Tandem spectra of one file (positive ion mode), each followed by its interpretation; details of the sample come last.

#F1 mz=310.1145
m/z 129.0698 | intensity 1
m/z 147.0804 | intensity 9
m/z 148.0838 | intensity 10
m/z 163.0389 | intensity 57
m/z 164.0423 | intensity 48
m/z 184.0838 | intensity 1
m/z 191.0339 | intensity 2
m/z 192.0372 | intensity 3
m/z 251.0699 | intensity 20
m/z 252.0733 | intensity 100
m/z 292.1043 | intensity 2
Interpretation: Ion formula C19H17O4+; adduct and structure open. What was isolated is the M+1 isotope of that ion. RT 3.2 min.

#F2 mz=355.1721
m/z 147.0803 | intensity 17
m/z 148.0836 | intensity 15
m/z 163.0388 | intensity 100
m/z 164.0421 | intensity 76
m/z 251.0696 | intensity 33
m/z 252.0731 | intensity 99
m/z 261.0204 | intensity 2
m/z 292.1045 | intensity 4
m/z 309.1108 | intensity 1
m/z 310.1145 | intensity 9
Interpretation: Best ion formula, uncertain: C21H24NO4+. What was isolated is the M+1 isotope of that ion. RT 3.2 min.

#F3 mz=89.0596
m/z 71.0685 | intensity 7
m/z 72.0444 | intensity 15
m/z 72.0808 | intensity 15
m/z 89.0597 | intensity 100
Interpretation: Best ion formula, uncertain: C4H9O2+. This ion alone may not settle the call. RT 3.2 min.

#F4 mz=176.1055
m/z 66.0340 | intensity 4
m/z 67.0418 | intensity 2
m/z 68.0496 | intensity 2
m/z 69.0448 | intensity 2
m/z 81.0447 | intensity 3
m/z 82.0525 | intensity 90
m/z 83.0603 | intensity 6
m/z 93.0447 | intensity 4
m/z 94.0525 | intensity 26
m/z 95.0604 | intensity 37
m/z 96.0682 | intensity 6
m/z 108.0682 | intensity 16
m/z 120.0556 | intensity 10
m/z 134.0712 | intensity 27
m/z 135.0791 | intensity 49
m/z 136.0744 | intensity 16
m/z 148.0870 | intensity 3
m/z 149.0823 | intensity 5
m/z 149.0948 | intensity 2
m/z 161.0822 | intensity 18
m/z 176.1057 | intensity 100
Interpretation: Low-mass fragments fit 161.0822 C8H9N4+, 149.0823 C7H9N4+, 134.0712 C7H8N3+, 120.0556 C6H6N3+. Formula: undetermined. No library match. RT 3.3 min.

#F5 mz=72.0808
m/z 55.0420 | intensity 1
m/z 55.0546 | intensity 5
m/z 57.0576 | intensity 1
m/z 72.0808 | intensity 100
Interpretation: Ion formula C4H10N+; adduct and structure open. RT 3.3 min.
Peaks: 72.0808 = precursor; 55.0546 = C4H7+

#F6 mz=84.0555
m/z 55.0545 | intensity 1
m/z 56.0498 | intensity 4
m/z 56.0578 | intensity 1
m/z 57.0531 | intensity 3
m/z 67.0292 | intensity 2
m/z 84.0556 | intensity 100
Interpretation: Likely formula C3H5N3 ([M+H]+, ion C3H6N3+). RT 3.4 min.

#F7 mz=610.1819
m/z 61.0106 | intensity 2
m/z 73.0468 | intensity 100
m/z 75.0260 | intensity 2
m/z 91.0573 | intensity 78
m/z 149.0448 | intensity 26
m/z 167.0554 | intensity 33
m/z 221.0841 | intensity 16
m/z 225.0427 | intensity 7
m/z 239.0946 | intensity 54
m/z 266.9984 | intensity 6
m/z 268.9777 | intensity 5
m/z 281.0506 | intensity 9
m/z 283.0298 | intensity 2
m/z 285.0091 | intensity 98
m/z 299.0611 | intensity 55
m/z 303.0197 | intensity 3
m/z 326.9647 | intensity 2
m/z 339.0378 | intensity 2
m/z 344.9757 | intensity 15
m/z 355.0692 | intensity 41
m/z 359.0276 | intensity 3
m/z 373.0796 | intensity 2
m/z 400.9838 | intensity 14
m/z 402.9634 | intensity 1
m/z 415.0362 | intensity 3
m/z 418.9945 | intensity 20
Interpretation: Likely siloxane background ion. RT 3.5 min.

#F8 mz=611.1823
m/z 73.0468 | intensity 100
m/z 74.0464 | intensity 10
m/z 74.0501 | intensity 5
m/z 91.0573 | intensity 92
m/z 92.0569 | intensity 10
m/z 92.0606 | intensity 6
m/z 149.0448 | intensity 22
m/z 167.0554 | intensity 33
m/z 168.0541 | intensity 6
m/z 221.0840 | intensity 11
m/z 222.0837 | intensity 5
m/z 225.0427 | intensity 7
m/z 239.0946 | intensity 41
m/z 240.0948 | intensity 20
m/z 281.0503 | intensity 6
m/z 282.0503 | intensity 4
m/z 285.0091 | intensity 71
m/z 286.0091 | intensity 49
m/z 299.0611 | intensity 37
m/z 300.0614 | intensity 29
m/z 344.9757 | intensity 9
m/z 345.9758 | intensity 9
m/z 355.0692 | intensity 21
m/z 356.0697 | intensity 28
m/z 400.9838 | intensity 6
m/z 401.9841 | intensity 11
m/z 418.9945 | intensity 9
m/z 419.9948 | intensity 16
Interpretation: Likely siloxane background ion. RT 3.5 min.

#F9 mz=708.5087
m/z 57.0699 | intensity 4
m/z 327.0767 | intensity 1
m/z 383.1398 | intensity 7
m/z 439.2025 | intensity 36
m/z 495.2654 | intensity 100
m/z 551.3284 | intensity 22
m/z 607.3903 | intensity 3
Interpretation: Tentative formulas, best first: C46H66N3O3+ (score 0.16, explains 100%). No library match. RT 3.5 min.

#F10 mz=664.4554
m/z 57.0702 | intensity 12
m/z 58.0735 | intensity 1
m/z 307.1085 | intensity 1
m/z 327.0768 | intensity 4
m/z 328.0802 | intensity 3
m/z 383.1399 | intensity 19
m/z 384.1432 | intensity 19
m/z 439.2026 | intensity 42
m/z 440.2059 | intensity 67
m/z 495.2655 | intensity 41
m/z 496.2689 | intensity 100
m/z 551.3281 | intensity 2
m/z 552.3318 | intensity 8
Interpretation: Ion formula C42H64O4P+; adduct and structure open. What was isolated is the M+1 isotope of that ion. RT 3.6 min.

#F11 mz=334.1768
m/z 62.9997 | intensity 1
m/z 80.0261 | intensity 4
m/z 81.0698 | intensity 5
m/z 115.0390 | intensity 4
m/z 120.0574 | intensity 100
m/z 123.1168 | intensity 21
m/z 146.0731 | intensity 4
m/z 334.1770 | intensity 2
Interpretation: Likely formula C16H28ClNO4 ([M+H]+, ion C16H29ClNO4+). RT 3.7 min.
Structure candidates for C16H28ClNO4 [M+H]+, most likely first: CC1(C)CC(OC(=O)CCCC(=O)O)CC(C)(C)N1CCCl (in silico), p=0.14; other, p=0.86
Peaks: 334.1770 = precursor; 123.1168 = C9H15+; 120.0574 = C5H11ClN+; 115.0390 = C5H7O3+; 81.0698 = C6H9+

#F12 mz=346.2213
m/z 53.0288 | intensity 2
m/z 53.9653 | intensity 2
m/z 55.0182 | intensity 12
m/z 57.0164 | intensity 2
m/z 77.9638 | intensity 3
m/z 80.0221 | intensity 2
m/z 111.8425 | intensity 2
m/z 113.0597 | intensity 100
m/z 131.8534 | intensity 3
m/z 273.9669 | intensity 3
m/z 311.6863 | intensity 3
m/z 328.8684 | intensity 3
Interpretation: Best ion formula, uncertain: C17H32NO6+. RT 3.7 min.
Peaks: 113.0597 = C6H9O2+; 55.0182 = C3H3O+

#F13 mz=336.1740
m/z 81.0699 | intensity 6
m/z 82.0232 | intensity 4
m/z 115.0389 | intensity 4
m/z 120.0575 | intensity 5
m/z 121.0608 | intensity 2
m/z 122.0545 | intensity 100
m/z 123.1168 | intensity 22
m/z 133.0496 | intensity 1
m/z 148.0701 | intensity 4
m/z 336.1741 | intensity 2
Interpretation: Best ion formula, uncertain: C16H29ClNO4+. What was isolated is the M+2 isotope of that ion. RT 3.7 min.

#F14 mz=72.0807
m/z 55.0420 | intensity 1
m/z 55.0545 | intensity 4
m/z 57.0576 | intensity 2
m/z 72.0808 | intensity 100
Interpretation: Likely formula C4H9N ([M+H]+, ion C4H10N+). RT 3.8 min.
Structure candidates for C4H9N [M+H]+, most likely first: Pyrrolidine, C1CCNC1, p=0.11; butan-1-imine, CCCC=N, p=0.03; other, p=0.86
Peaks: 72.0808 = precursor; 55.0545 = C4H7+

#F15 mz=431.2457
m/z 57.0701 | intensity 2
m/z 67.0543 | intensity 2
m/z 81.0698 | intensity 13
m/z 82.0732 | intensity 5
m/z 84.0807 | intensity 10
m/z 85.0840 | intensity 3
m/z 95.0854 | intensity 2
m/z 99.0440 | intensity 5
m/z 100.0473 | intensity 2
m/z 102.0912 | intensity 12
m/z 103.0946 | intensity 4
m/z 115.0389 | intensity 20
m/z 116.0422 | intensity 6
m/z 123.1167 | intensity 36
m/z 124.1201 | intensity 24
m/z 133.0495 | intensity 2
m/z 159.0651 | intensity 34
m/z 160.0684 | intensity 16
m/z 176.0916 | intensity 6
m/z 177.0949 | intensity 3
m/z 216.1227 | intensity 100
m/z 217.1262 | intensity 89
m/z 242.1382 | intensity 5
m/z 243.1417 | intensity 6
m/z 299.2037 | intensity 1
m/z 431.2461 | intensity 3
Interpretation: Ion formula C21H36NO8+; adduct and structure open. What was isolated is the M+1 isotope of that ion. RT 3.8 min.

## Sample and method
Species: Mus musculus
Instrument: Thermo Exactive Plus Orbitrap
Method: HILIC, positive mode
Genotype: wild type
Treatment: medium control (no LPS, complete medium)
Material: bone marrow-derived macrophages
Time: 9 h
Run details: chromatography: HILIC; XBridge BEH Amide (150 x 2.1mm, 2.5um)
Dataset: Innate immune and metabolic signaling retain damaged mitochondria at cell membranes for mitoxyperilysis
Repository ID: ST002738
